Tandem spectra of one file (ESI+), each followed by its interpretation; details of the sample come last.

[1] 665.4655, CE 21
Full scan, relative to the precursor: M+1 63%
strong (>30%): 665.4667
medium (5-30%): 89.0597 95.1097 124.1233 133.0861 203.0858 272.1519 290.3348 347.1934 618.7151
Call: Ion formula C34H66NO11+; adduct and structure open. The selected precursor is its M+1 isotope peak. Retention 3.2 min.

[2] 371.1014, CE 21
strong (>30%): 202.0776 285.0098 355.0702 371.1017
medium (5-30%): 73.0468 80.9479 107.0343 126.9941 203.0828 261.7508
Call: Reads as siloxane background ion. Retention 3.2 min.

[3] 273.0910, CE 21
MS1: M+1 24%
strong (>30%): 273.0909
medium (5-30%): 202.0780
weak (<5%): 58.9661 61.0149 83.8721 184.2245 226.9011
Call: Ion formula probably C19H13O2+. Retention 3.2 min.
Assigned peaks: m/z 273.0909 C19H13O2+ (precursor); m/z 202.0780 C16H10+•

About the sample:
Species: Homo sapiens; human cytomegalovirus
Mass spectrometer: Thermo Orbitrap Exploris 240
Treatment: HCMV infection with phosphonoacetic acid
Method: positive mode, reversed phase C18
Strain: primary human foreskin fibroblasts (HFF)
Material: cultured primary fibroblast cells
Dose: 100 ug/mL
Time: 72 hours post infection
Project: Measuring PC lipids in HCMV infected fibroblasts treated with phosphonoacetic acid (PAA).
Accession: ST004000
